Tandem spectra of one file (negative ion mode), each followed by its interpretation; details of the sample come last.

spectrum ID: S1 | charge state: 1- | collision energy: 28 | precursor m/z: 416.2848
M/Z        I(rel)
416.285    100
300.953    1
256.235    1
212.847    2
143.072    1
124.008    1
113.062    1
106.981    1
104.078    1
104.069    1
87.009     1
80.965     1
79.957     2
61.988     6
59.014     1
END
Best ion formula, uncertain: C22H42NO4S-. Estimated probability 0.51. Eluted at 6.0 min.
Peak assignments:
59.014 C2H3O2-
80.965 HO3S-
87.009 C3H3O3-
106.981 C2H3O3S-
113.062 C6H9O2-
124.008 C2H6NO3S-
143.072 C7H11O3-
416.285 C22H42NO4S- (precursor)

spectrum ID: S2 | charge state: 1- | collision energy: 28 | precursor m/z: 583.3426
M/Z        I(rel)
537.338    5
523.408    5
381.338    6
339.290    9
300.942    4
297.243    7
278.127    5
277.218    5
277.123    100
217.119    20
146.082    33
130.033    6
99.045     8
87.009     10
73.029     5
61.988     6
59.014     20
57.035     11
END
Formula candidates: C30H51N2O7S- (score 0.80, explains 90%). Under C30H51N2O7S-: peaks explained: 537.338 C29H49N2O5S-, 381.338 C24H45O3-, 339.290 C21H39O3-, 297.243 C18H33O3-, 277.218 C18H29O2-, 217.119 C9H17N2O4-, 146.082 C6H12NO3-, 130.033 C5H8NOS-, 99.045 C5H7O2-, 87.009 C3H3O3-, 73.029 C3H5O2-, 59.014 C2H3O2-, 57.035 C3H5O-. Eluted at 6.0 min.

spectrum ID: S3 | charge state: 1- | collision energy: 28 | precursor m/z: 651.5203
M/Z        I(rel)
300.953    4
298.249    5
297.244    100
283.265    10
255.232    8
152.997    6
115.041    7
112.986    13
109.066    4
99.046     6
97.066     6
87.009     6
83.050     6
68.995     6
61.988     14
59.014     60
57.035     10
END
Best ion formula, uncertain: C39H71O7-. Estimated probability 0.74. Eluted at 6.0 min.
Peak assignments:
57.035 C3H5O-
59.014 C2H3O2-
83.050 C5H7O-
87.009 C3H3O3-
97.066 C6H9O-
99.046 C5H7O2-
109.066 C7H9O-
115.041 C5H7O3-
255.232 C16H31O2-
283.265 C18H35O2-
297.244 C18H33O3-

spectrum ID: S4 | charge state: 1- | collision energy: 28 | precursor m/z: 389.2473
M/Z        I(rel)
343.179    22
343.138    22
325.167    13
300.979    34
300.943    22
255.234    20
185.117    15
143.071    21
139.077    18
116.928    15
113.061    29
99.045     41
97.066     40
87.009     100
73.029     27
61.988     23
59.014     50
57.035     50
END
By mass alone: 143.071 C7H11O3-, 113.061 C6H9O2-, 99.045 C5H7O2-, 97.066 C6H9O-, 87.009 C3H3O3-, 59.014 C2H3O2-, 57.035 C3H5O-. Eluted at 6.0 min.

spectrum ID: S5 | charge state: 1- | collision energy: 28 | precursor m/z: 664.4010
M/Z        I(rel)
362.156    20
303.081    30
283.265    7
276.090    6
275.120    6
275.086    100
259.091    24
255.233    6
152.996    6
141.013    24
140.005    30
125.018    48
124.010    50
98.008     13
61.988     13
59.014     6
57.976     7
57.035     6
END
By mass alone: 59.014 C2H3O2-, 57.035 C3H5O-. Eluted at 6.0 min.

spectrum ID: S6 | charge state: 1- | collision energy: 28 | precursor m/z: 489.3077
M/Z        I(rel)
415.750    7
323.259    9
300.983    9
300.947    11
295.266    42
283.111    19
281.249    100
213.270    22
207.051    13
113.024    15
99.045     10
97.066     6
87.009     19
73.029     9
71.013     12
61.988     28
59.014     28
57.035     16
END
Best ion formula, uncertain: C25H45O9-. Estimated probability 0.81. Eluted at 6.0 min.
Peak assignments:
57.035 C3H5O-
59.014 C2H3O2-
71.013 C3H3O2-
73.029 C3H5O2-
87.009 C3H3O3-
97.066 C6H9O-
99.045 C5H7O2-
113.024 C5H5O3-
207.051 C7H11O7-
281.249 C18H33O2-
295.266 C19H35O2-
323.259 C20H35O3-

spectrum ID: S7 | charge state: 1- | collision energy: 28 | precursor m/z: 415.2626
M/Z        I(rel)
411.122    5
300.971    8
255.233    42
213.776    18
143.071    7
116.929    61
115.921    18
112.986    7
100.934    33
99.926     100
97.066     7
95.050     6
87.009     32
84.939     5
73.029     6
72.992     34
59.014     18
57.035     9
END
By mass alone: 143.071 C7H11O3-, 97.066 C6H9O-, 95.050 C6H7O-, 87.009 C3H3O3-, 59.014 C2H3O2-, 57.035 C3H5O-. Eluted at 6.0 min.

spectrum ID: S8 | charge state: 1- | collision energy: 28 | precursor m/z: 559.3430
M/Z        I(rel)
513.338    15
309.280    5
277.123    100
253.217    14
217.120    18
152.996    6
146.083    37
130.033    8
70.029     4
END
Precursor loses CH2O2 to 513.338. By mass alone: 146.083 C6H12NO3-. Eluted at 6.1 min.

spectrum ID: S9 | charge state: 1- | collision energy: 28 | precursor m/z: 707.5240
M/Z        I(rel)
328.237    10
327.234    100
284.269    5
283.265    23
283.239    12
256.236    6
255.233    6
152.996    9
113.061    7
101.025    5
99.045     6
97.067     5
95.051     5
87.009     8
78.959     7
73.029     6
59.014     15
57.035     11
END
By mass alone: 113.061 C6H9O2-, 99.045 C5H7O2-, 87.009 C3H3O3-, 59.014 C2H3O2-, 57.035 C3H5O-. Eluted at 6.1 min.

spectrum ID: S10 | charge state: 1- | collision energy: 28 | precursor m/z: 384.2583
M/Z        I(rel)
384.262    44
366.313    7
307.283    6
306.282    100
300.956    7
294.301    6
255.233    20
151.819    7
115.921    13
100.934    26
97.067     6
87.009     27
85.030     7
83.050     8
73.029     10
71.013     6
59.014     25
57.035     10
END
By mass alone: 87.009 C3H3O3-, 85.030 C4H5O2-, 83.050 C5H7O-, 59.014 C2H3O2-, 57.035 C3H5O-. Eluted at 6.1 min.

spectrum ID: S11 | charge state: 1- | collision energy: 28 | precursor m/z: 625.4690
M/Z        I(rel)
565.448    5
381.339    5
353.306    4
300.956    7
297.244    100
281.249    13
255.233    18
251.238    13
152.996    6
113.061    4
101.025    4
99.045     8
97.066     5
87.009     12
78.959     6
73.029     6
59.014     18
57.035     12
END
Best ion formula, uncertain: C36H65O8-. Estimated probability 0.61. Eluted at 6.1 min.
Peak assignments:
57.035 C3H5O-
59.014 C2H3O2-
73.029 C3H5O2-
87.009 C3H3O3-
97.066 C6H9O-
99.045 C5H7O2-
101.025 C4H5O3-
113.061 C6H9O2-
251.238 C17H31O-
255.233 C16H31O2-
281.249 C18H33O2-
297.244 C18H33O3-
353.306 C22H41O3-
381.339 C24H45O3-
565.448 C34H61O6- loss of C2H4O2

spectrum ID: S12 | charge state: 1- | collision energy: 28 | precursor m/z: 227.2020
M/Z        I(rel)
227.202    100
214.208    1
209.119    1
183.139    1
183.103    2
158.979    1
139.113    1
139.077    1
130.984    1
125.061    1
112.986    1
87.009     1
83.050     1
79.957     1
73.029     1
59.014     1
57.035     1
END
Best ion formula, uncertain: C14H27O2-. Eluted at 6.2 min.

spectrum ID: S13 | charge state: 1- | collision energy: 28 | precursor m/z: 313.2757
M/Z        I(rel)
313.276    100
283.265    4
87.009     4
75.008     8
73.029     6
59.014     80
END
Ion C19H37O3-, likely [M-H]- of C19H38O3; structure open. A better scan would help confirm this. Estimated probability 0.82. The spectrum may be mixed. Eluted at 6.2 min.
Peak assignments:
59.014 C2H3O2-
73.029 C3H5O2-
75.008 C2H3O3-
87.009 C3H3O3-
283.265 C18H35O2- loss of CH2O
313.276 C19H37O3- (precursor)

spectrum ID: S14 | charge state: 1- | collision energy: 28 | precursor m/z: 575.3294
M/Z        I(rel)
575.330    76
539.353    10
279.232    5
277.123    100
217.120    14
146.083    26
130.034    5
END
Ion C29H52ClN2O5S-, likely [M+Cl]- of C29H52N2O5S; structure open. Estimated probability 0.75. Eluted at 6.2 min.
Peak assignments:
130.034 C5H8NOS-
146.083 C6H12NO3-
217.120 C9H17N2O4-
539.353 C29H51N2O5S- loss of HCl
575.330 C29H52ClN2O5S- (precursor)
Ranked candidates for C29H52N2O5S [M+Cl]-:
0.22 CCCCCC=CCC=CCCCCCCCC(=O)SCCNC(=O)CCNC(=O)C(O)C(C)(C)CO (in silico)
0.78 other

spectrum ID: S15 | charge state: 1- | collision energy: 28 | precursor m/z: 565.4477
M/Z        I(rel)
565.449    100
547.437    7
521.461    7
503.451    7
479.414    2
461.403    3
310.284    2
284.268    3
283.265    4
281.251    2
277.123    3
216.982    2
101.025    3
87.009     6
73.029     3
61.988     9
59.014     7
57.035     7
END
Precursor loses H2O to 547.437. By mass alone: 101.025 C4H5O3-, 87.009 C3H3O3-, 59.014 C2H3O2-, 57.035 C3H5O-. Eluted at 6.2 min.

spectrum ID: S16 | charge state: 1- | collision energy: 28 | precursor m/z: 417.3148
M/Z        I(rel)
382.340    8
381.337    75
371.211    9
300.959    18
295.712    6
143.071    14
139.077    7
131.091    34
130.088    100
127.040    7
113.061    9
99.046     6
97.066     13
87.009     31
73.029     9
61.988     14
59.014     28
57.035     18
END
Precursor loses HCl to 381.337. By mass alone: 130.088 C6H12NO2-, 127.040 C6H7O3-, 113.061 C6H9O2-, 99.046 C5H7O2-, 97.066 C6H9O-, 87.009 C3H3O3-, 59.014 C2H3O2-, 57.035 C3H5O-. Eluted at 6.3 min.

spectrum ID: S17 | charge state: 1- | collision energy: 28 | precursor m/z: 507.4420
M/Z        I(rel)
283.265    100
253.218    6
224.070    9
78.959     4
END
Ion C32H59O4-, likely [M-H]- of C32H60O4; structure open. Estimated probability 0.71. Eluted at 6.3 min.
Peak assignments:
253.218 C16H29O2-
283.265 C18H35O2-

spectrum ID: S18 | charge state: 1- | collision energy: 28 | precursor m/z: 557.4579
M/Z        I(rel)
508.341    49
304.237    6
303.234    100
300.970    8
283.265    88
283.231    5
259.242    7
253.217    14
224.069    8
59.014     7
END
Best ion formula, uncertain: C36H61O4-. Estimated probability 0.80. Eluted at 6.3 min.
Peak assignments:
59.014 C2H3O2-
253.217 C16H29O2-
283.265 C18H35O2-
303.234 C20H31O2-
Ranked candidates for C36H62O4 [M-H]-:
0.11 CCCCCC=CCC=CCC=CCC=CCCCC(=O)OC(CCCCCC)CCCCCCCCC(=O)O
0.08 CCCCCC=CCC=CCC=CCC=CCCCC(=O)OC(CCCCCCCC)CCCCCCC(=O)O
0.08 CCCCCC=CCC=CCC=CCC=CCCCC(=O)OC(CCCCCCCCC)CCCCCC(=O)O
0.07 CCCCCC=CCC=CCC=CCC=CCCCC(=O)OC(CCCCCCC)CCCCCCCC(=O)O
0.07 CCC=CCC=CCC=CCC=CCCCCCCC(=O)OC(CCCCCCCC)CCCCCCC(=O)O
0.59 other

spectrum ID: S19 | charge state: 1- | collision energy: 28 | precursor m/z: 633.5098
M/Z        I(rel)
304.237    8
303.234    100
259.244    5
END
Best ion formula, uncertain: C39H69O6-. Estimated probability 0.76. Eluted at 6.3 min.
Peak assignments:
259.244 C19H31-
303.234 C20H31O2-

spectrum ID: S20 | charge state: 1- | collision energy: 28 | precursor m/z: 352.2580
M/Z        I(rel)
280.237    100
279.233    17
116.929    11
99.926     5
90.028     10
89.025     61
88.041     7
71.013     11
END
Ion formula C21H35O4-; adduct and structure open. What was isolated is the M+1 isotope of that ion. Eluted at 6.4 min.

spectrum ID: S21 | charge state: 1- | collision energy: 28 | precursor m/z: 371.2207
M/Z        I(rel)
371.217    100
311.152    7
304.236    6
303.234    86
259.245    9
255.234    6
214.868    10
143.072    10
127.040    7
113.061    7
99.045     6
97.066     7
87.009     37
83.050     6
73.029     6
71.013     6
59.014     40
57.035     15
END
By mass alone: 143.072 C7H11O3-, 127.040 C6H7O3-, 113.061 C6H9O2-, 99.045 C5H7O2-, 97.066 C6H9O-, 87.009 C3H3O3-, 59.014 C2H3O2-, 57.035 C3H5O-. The spectrum may be mixed. Eluted at 6.4 min.

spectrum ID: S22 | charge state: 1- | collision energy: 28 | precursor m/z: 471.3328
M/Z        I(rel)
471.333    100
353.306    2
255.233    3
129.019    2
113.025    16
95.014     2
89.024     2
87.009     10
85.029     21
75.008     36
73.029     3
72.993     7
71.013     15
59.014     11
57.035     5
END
Best ion formula, uncertain: C26H47O7-. Estimated probability 0.90. Eluted at 6.4 min.
Peak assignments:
57.035 C3H5O-
59.014 C2H3O2-
71.013 C3H3O2-
72.993 C2HO3-
73.029 C3H5O2-
75.008 C2H3O3-
85.029 C4H5O2-
87.009 C3H3O3-
89.024 C3H5O3-
95.014 C5H3O2-
113.025 C5H5O3-
129.019 C5H5O4-
255.233 C16H31O2-
353.306 C22H41O3-
471.333 C26H47O7- (precursor)

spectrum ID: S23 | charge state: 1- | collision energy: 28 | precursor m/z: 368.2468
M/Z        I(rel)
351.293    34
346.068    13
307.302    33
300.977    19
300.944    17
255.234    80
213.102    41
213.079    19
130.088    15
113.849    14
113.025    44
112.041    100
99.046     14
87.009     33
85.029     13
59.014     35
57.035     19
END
By mass alone: 130.088 C6H12NO2-, 113.025 C5H5O3-, 112.041 C5H6NO2-, 99.046 C5H7O2-, 87.009 C3H3O3-, 85.029 C4H5O2-, 59.014 C2H3O2-, 57.035 C3H5O-. Often a marker: 113.025 (hexuronic acid or hexose fragment); isomers are possible. Eluted at 6.4 min.

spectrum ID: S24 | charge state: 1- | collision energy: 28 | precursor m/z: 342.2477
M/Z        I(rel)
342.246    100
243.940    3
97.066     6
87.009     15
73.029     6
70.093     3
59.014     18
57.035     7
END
By mass alone: 97.066 C6H9O-, 87.009 C3H3O3-, 59.014 C2H3O2-, 57.035 C3H5O-. Eluted at 6.4 min.

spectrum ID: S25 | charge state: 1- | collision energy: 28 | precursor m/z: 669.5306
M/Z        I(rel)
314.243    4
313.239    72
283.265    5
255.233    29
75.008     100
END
Formula candidates: C39H73O8- (score 0.79, explains 83%). If right, neutral C39H74O8, [M-H]-. Under C39H73O8-: peaks explained: 313.239 C18H33O4-, 283.265 C18H35O2-, 255.233 C16H31O2-, 75.008 C2H3O3-. Eluted at 6.5 min.

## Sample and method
Species: Mus musculus
Acquired on: Thermo Q Exactive HF hybrid Orbitrap
Study design: Lipidomics of liver from wild-type and Cyp2c44 knockout mice on standard chow, testing whether loss of the epoxygenase changes hepatic lipid and fatty acid levels. Liver homogenates were analysed in positive and negative ionisation modes.
Preparation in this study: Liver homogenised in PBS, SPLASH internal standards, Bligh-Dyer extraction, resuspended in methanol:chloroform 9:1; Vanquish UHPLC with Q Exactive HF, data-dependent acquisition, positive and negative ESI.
Material: liver
Medium: standard chow diet
Project: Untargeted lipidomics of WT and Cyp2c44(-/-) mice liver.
